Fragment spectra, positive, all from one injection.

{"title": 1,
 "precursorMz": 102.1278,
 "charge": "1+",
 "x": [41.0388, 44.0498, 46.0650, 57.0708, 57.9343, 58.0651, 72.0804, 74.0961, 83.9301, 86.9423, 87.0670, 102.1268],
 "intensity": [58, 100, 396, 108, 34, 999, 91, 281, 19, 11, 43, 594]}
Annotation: Main product ions: 58.0651 C3H8N+, 46.0650 C2H8N+. Tentatively Triethylamine, CCN(CC)CC or a related isomer (C6H15N, [M+H]+). Likely class: Organonitrogen compounds. (p = 0.50). RT = 3688 s.
Candidates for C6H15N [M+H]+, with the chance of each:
  Triethylamine, CCN(CC)CC: 48%
  something else: 52%

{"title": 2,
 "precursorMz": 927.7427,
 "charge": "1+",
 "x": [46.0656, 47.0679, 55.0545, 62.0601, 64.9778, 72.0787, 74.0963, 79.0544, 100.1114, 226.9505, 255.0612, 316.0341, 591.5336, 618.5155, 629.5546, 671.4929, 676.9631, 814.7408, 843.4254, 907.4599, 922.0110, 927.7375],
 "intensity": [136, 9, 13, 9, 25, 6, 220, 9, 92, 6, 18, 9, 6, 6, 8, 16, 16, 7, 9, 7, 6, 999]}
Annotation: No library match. No confident formula. Fragments with one fitting formula: 100.1114 C6H14N+, 74.0963 C4H12N+, 55.0545 C4H7+, 46.0656 C2H8N+. RT = 3699 s

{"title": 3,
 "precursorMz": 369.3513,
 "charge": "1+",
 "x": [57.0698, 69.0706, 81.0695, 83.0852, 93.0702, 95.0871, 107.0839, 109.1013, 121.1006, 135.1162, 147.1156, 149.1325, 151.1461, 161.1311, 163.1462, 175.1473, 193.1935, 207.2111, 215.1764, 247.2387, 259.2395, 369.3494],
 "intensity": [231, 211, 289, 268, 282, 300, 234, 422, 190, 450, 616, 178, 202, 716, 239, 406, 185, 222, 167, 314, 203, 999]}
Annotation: Tentatively 5-beta-cholestan-3-beta,6-beta-diol, CC(C)CCCC(C)C1CCC2C3CC(O)C4CC(O)CCC4(C)C3CCC12C or a related isomer (C27H48O2, [M+H-2H2O]+). This scan alone may not settle the call. (p = 0.65). RT = 3705 s

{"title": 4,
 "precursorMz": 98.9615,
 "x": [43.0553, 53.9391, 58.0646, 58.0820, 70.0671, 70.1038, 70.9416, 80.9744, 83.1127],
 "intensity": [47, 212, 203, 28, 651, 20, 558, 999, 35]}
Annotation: Reads as inorganic or metal-containing ion. (p = 0.80). RT = 3707 s

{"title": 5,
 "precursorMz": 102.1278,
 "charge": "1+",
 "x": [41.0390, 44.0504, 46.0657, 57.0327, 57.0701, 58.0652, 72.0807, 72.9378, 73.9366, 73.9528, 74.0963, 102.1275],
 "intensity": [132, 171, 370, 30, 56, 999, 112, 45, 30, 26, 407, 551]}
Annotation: Peaks explained: 74.0963 C4H12N+, 58.0652 C3H8N+, 46.0657 C2H8N+, 44.0504 C2H6N+. Tentatively Triethylamine, CCN(CC)CC or a related isomer (C6H15N, [M+H]+). (p = 0.50). RT = 3721 s.
Candidates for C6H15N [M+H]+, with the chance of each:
  Triethylamine, CCN(CC)CC: 48%
  something else: 52%

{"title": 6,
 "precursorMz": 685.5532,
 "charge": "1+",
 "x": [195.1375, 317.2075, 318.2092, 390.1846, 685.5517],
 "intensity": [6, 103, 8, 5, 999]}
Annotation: Peaks explained: 317.2075 C18H30NaO3+, 195.1375 C12H19O2+. Tentatively the lipid CE 18:3;O (C45H74O3, [M+Na]+). (p = 0.53). RT = 3730 s

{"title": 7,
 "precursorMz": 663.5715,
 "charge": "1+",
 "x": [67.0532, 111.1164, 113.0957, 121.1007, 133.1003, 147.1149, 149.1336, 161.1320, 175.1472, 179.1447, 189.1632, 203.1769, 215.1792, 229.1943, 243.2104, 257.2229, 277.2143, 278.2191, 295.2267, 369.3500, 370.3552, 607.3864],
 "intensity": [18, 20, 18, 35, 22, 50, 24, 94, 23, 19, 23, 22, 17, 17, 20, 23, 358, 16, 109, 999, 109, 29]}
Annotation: Fragment formulas: 369.3500 C27H45+, 277.2143 C18H29O2+. C45H75O3+; most likely C45H74O3 as [M+H]+. No structure assigned. (p = 0.97). RT = 3732 s.
Candidates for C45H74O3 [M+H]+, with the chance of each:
  CCCCCc1oc(CCCCCCC(=O)OC2CCC3(C)C(=CCC4C3CCC3(C)C(C(C)CCCC(C)C)CCC43)C2)c(C)c1C: 14%
  something else: 86%

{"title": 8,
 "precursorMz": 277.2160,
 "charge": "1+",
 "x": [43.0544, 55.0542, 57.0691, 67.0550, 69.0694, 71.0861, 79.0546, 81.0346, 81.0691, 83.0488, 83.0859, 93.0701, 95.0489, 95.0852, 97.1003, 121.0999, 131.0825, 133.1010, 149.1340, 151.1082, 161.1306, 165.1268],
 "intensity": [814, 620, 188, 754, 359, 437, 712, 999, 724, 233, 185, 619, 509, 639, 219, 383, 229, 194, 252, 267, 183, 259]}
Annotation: The ion is C18H29O2+. (p = 1.00). RT = 3734 s

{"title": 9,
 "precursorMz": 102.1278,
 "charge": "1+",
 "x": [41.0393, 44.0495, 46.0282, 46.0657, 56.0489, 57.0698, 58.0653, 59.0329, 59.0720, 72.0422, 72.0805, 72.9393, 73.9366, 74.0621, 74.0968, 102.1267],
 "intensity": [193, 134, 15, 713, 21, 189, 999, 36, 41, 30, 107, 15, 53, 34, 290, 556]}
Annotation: Fragments: 74.0968 C4H12N+, 58.0653 C3H8N+, 46.0657 C2H8N+. Tentatively Triethylamine, CCN(CC)CC or a related isomer (C6H15N, [M+H]+). (p = 0.50). RT = 3753 s.
Candidates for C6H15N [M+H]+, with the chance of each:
  Triethylamine, CCN(CC)CC: 47%
  something else: 53%

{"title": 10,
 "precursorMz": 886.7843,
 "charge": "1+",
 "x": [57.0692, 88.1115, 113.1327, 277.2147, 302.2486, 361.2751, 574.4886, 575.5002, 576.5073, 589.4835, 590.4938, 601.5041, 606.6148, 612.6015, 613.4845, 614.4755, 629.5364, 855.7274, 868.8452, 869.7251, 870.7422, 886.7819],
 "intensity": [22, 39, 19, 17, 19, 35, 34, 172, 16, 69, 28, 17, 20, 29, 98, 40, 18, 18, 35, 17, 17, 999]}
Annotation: Main product ions: 606.6148 C40H80NO2+, 589.4835 C37H65O5+, 575.5002 C37H67O4+, 57.0692 C4H9+. Ion formula probably C56H104NO6+. (p = 0.86). RT = 3777 s

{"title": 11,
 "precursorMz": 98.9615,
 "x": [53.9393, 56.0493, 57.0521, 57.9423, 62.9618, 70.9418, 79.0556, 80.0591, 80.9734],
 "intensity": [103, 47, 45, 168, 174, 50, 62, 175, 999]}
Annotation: Reads as inorganic or metal-containing ion. (p = 0.80). RT = 3779 s

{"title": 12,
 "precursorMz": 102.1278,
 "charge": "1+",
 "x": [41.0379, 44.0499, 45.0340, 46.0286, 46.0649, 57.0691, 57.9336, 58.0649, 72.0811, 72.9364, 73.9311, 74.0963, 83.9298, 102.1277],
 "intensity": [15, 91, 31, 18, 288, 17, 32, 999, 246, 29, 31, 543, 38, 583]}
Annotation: Assigned ions: 74.0963 C4H12N+, 58.0649 C3H8N+, 46.0649 C2H8N+. Tentatively Triethylamine, CCN(CC)CC or a related isomer (C6H15N, [M+H]+). (p = 0.50). RT = 3787 s.
Candidates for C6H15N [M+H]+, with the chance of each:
  Triethylamine, CCN(CC)CC: 47%
  something else: 53%

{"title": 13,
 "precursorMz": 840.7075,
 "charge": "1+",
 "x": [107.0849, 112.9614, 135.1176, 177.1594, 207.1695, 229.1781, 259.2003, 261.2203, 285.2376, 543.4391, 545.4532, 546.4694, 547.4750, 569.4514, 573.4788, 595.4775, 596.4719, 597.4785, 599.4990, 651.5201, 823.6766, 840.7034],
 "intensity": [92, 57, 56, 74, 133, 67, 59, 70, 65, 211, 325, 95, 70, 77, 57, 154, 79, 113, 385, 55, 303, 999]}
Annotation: Fragments: 823.6766 C53H91O6+, 546.4694 C31H64NO6+, 545.4532 C35H61O4+, 543.4391 C35H59O4+, 261.2203 C18H29O+, 107.0849 C8H11+. The ion is C53H94NO6+. (p = 0.99). RT = 3796 s

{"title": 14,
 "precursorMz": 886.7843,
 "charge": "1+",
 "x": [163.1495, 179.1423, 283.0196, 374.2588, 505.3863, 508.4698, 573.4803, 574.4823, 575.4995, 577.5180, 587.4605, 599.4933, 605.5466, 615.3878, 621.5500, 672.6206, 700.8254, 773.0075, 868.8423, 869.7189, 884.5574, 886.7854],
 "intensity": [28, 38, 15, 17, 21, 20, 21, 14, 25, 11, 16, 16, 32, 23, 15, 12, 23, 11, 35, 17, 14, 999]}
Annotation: Assigned ions: 605.5466 C39H73O4+, 179.1423 C12H19O+. The ion is C56H104NO6+. RT = 3809 s

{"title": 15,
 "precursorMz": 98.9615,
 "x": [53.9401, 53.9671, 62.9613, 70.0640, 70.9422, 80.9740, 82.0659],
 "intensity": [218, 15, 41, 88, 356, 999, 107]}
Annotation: Reads as inorganic or metal-containing ion. (p = 0.80). RT = 3817 s

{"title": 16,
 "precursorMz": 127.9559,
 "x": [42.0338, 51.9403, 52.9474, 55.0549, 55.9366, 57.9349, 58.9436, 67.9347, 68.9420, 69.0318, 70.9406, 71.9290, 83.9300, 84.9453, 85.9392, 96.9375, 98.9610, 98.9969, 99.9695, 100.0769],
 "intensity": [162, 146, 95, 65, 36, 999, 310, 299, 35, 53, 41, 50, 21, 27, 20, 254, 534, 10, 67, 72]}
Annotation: Reads as inorganic or metal-containing ion. (p = 0.80). RT = 3821 s

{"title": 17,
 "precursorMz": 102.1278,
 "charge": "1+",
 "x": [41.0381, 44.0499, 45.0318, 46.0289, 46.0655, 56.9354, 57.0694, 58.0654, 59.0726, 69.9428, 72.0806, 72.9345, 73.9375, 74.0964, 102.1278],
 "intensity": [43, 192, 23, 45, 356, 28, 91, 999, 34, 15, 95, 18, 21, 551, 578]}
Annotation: Tentatively Triethylamine, CCN(CC)CC or a related isomer (C6H15N, [M+H]+). (p = 0.50). RT = 3824 s.
Candidates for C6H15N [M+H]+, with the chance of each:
  Triethylamine, CCN(CC)CC: 48%
  something else: 52%

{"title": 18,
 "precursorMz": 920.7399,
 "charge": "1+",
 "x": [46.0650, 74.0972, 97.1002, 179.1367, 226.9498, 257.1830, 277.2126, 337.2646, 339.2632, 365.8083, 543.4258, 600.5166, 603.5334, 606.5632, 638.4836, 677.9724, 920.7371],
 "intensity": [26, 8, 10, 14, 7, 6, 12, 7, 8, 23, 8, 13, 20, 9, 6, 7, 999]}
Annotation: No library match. No confident formula. Fragments with one fitting formula: 97.1002 C7H13+, 46.0650 C2H8N+. RT = 3829 s

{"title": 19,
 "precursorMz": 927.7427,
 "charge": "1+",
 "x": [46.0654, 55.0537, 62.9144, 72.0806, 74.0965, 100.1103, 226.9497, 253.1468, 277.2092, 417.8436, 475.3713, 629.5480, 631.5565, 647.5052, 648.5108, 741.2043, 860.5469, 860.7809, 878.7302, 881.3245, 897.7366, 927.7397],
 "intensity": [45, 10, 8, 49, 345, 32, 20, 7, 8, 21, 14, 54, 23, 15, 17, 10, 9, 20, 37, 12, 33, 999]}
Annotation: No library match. No confident formula. Fragments with one fitting formula: 74.0965 C4H12N+, 72.0806 C4H10N+, 46.0654 C2H8N+. RT = 3838 s

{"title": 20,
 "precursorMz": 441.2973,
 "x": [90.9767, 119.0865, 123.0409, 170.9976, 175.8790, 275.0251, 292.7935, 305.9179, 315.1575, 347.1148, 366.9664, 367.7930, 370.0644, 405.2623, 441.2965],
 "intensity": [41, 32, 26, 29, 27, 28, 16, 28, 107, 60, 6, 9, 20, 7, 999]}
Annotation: The ion is C26H42NaO4+. This ion alone may not settle the call. RT = 3842 s

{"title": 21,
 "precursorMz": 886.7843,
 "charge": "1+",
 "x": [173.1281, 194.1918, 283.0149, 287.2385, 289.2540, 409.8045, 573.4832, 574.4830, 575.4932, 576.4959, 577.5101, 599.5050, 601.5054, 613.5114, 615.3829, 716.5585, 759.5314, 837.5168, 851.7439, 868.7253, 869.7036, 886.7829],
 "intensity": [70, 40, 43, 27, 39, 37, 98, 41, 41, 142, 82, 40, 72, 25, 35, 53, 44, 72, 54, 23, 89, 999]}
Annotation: Assigned ions: 851.7439 C56H99O5+, 599.5050 C39H67O4+, 576.4959 C36H66NO4+, 574.4830 C36H64NO4+. The ion is C56H104NO6+. RT = 3842 s

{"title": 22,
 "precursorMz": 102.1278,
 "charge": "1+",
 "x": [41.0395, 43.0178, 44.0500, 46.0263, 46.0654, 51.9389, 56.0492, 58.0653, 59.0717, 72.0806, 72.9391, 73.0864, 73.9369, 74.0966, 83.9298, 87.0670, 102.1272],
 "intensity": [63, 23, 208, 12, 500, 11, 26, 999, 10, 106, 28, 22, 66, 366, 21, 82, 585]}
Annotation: Fragments: 74.0966 C4H12N+, 72.0806 C4H10N+, 58.0653 C3H8N+, 46.0654 C2H8N+, 44.0500 C2H6N+, 41.0395 C3H5+. Tentatively Triethylamine, CCN(CC)CC or a related isomer (C6H15N, [M+H]+). (p = 0.50). RT = 3857 s.
Candidates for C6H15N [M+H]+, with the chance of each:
  Triethylamine, CCN(CC)CC: 47%
  something else: 53%

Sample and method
Species: Homo sapiens
Mass spectrometer: 6545 Q-TOF LC/MS
Study: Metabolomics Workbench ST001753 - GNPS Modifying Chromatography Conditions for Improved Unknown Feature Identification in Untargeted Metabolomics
